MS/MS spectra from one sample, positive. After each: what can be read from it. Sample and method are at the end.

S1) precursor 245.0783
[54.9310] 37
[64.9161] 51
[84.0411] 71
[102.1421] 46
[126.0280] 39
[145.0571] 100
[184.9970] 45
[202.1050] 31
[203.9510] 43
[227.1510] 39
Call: Ion formula probably C12H14NaO4+. Elutes at 8.4 min.

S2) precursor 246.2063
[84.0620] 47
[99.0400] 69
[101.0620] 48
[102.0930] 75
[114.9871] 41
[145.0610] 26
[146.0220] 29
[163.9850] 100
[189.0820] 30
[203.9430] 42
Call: Ion formula probably C13H28NO3+. Much of the strong signal is not assigned to this ion. Elutes at 8.4 min.

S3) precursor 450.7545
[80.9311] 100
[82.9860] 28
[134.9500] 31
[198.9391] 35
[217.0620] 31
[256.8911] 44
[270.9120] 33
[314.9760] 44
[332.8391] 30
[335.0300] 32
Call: Reads as inorganic or metal-containing ion. Elutes at 8.4 min.

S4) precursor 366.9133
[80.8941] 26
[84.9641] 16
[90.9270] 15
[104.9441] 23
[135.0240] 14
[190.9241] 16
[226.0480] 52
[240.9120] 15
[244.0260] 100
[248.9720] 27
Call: Reads as inorganic or metal-containing ion. Elutes at 8.4 min.

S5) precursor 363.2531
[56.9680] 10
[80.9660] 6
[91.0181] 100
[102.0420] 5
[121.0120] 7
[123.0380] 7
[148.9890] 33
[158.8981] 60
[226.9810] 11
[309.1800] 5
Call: Composition C22H35O4+; not identified further. Elutes at 8.4 min.

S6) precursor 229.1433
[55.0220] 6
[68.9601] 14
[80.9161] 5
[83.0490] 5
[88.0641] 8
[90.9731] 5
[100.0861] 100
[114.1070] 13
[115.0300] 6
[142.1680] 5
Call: Not annotated. Elutes at 8.4 min.

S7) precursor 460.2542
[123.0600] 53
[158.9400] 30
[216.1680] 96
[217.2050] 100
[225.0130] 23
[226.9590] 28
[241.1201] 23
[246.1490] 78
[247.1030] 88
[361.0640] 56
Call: Ion formula probably C22H38NO9+. This scan alone may not settle the call. Much of the strong signal is not assigned to this ion. Elutes at 8.4 min.

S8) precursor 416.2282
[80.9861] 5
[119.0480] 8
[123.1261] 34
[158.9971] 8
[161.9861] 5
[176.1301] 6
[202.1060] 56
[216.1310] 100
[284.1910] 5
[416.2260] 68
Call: Composition C20H34NO8+; not identified further. This scan alone may not settle the call. Much of the strong signal is not assigned to this ion. Elutes at 8.4 min.

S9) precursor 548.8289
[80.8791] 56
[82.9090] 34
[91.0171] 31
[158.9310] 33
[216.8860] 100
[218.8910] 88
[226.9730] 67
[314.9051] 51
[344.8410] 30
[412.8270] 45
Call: Reads as inorganic or metal-containing ion. Elutes at 8.4 min.

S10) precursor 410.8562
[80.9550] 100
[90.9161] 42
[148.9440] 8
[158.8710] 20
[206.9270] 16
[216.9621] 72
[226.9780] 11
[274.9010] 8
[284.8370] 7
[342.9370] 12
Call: Reads as inorganic or metal-containing ion. Elutes at 8.4 min.

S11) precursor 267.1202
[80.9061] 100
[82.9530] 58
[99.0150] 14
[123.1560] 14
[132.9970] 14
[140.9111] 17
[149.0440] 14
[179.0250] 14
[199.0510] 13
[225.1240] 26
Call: Not annotated. Elutes at 8.4 min.

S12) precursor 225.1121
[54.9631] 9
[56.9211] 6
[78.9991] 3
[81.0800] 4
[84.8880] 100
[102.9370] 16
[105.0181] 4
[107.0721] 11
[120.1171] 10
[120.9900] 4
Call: Composition C12H17O4+; not identified further. This scan alone may not settle the call. Much of the strong signal is not assigned to this ion. Elutes at 8.4 min.

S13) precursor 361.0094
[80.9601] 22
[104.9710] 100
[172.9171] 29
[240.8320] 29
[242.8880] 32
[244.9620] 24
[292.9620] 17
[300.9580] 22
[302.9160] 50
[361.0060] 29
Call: Reads as inorganic or metal-containing ion. Elutes at 8.4 min.

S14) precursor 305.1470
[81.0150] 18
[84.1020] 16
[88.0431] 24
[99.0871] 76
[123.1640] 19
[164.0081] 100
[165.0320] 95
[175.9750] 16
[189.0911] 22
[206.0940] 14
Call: Composition C14H22N2NaO4+; not identified further. This scan alone may not settle the call. Elutes at 8.4 min.

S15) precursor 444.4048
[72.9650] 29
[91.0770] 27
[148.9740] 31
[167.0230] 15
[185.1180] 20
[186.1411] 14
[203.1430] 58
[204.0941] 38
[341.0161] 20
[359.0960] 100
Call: Ion formula probably C26H54NO4+. Much of the strong signal is not assigned to this ion. Elutes at 8.4 min.

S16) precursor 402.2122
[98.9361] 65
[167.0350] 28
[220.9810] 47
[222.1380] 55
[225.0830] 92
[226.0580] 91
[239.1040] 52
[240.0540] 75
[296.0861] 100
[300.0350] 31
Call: Ion formula probably C19H32NO8+. This scan alone may not settle the call. Much of the strong signal is not assigned to this ion. Elutes at 8.4 min.

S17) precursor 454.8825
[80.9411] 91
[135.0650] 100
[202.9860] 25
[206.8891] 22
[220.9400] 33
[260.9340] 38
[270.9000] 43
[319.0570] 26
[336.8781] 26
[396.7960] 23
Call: Reads as inorganic or metal-containing ion. Elutes at 8.4 min.

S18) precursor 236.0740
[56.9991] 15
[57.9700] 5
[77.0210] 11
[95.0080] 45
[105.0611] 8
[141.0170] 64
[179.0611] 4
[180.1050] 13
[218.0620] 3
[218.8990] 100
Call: Ion formula probably C12H14NO2S+. This scan alone may not settle the call. Much of the strong signal is not assigned to this ion. Elutes at 8.4 min.

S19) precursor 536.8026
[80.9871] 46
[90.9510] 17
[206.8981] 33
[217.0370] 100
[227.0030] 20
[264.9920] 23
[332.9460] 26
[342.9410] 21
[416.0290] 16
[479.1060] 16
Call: Reads as inorganic or metal-containing ion. Elutes at 8.4 min.

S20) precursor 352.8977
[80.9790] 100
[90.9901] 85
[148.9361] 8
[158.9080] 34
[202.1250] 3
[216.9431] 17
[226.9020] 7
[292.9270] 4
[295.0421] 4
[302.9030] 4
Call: Reads as inorganic or metal-containing ion. This scan alone may not settle the call. Elutes at 8.4 min.

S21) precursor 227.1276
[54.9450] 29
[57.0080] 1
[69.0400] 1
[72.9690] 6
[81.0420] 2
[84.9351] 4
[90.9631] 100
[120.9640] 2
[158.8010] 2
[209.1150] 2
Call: Ion formula probably C12H19O4+. Another ion of the same compound would help confirm this. Much of the strong signal is not assigned to this ion. Elutes at 8.4 min.

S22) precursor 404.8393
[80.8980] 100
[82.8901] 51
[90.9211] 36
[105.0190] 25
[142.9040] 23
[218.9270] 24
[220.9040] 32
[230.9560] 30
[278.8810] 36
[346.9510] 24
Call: Reads as inorganic or metal-containing ion. Elutes at 8.4 min.

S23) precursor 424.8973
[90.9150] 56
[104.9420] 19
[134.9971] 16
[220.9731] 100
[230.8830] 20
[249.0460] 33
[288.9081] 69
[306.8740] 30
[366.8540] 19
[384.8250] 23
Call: Reads as inorganic or metal-containing ion. Elutes at 8.4 min.

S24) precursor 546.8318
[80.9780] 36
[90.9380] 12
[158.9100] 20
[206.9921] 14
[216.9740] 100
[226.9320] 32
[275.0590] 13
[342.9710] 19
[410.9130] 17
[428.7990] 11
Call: Reads as inorganic or metal-containing ion. Elutes at 8.4 min.

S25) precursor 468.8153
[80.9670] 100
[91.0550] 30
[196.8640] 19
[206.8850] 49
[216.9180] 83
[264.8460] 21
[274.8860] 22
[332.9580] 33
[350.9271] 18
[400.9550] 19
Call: Reads as inorganic or metal-containing ion. Elutes at 8.4 min.

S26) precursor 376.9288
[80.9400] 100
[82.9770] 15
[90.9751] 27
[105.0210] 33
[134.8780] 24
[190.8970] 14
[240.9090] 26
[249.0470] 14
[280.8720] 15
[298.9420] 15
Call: Reads as inorganic or metal-containing ion. Elutes at 8.4 min.

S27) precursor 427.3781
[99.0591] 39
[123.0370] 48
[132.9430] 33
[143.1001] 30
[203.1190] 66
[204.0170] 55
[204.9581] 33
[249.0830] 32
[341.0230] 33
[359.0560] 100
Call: Composition C26H51O4+; not identified further. This scan alone may not settle the call. Much of the strong signal is not assigned to this ion. Elutes at 8.4 min.

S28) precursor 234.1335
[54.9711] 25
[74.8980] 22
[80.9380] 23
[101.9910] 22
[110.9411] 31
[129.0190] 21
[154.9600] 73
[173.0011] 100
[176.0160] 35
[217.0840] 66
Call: Ion formula probably C10H20NO5+. Much of the strong signal is not assigned to this ion. Elutes at 8.4 min.

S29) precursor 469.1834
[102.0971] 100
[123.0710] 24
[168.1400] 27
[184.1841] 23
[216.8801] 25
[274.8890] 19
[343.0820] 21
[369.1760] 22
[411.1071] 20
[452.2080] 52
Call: Ion formula probably C24H30NaO8+. Elutes at 8.4 min.

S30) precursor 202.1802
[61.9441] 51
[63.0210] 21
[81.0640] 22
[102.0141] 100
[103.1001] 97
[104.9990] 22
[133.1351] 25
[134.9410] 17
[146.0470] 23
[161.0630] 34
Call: Ion formula probably C11H24NO2+. Much of the strong signal is not assigned to this ion. Elutes at 8.4 min.

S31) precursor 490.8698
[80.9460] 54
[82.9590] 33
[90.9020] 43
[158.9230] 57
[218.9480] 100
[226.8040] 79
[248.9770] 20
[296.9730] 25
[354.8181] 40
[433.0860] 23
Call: Reads as inorganic or metal-containing ion. Elutes at 8.4 min.

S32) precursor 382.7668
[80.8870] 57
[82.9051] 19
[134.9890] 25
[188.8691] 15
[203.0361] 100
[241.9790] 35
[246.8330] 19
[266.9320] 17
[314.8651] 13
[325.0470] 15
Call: Reads as inorganic or metal-containing ion. Elutes at 8.4 min.

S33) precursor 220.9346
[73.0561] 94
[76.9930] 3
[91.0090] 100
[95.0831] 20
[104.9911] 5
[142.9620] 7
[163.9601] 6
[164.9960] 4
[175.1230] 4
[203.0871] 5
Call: Reads as siloxane background ion. This scan alone may not settle the call. Elutes at 8.4 min.

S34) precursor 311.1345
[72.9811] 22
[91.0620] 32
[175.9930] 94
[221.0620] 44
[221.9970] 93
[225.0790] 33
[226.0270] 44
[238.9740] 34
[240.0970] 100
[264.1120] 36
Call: Reads as siloxane background ion. This scan alone may not settle the call. Elutes at 8.4 min.

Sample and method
Organism or sample type: Homo sapiens
MS platform: Orbitrap Eclipse
Preparation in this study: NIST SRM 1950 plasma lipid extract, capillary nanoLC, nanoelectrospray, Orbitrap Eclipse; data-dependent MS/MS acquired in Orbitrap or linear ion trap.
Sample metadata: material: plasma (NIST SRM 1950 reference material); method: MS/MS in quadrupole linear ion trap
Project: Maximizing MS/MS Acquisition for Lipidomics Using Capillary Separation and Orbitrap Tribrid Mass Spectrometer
